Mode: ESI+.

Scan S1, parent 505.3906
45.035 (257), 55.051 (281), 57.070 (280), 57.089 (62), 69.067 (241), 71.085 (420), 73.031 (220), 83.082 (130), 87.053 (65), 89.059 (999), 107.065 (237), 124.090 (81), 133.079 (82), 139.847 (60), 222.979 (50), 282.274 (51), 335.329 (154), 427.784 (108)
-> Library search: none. Candidate ion formulas, none certain: C31H53O5+ (score 0.12, explains 32%). Small ions: 89.059 C4H9O2+, 71.085 C5H11+, 57.070 C4H9+. Often a marker: 89.059 (polyethylene glycol unit); isomers are possible. Retention 3.5 min.

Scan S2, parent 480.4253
45.034 (670), 57.072 (136), 65.083 (34), 81.964 (34), 85.101 (211, C6H13+), 89.060 (794), 89.091 (129), 89.114 (40), 96.933 (38), 111.115 (514), 133.087 (999), 133.125 (72), 195.112 (155), 207.035 (63), 239.147 (259), 326.800 (87), 335.288 (35), 440.189 (38)
-> Tentatively 2-[2-[2-[2-(2-hexadecoxyethoxy)ethoxy]ethoxy]ethoxy]ethanol, CCCCCCCCCCCCCCCCOCCOCCOCCOCCOCCO or a related isomer (C26H54O6, [M+NH4]+). Retention 3.3 min.
Chance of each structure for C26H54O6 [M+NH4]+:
- 2-[2-[2-[2-(2-hexadecoxyethoxy)ethoxy]ethoxy]ethoxy]ethanol, CCCCCCCCCCCCCCCCOCCOCCOCCOCCOCCO 34%
- CCCCCCCCCCOCCOCCOCCOCCOCCOCCCCCC 16%
- CCCCCCCCOCCOCCOCCOCCOCCOCCCCCCCC 10%
- other 40%

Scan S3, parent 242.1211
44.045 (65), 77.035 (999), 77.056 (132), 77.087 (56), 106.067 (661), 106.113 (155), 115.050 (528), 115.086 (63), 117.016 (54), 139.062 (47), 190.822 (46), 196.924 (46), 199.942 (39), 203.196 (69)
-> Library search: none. No formula scored well. Small ions: 115.086 C5H11N2O+, 115.050 C4H7N2O2+. Retention 3.3 min.

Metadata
Source: Mus musculus
Preparation in this study: Plasma lipidomics by CSH column LC-QTOF (Agilent 6530B), positive mode, MS/MS of pooled samples.
Sample metadata: strain: NOD; health: non-diabetic; method: CSH lipidomics, positive mode, MS/MS, Agilent 6530B QTOF; material: plasma
Project: Metabolomics Workbench ST000075 - GNPS - Combined Metabolomics and Lipidomics of Type 1 Diabetes (QTOF)
Keywords: Metabolomics Workbench, ST000075, biomarker study
MassIVE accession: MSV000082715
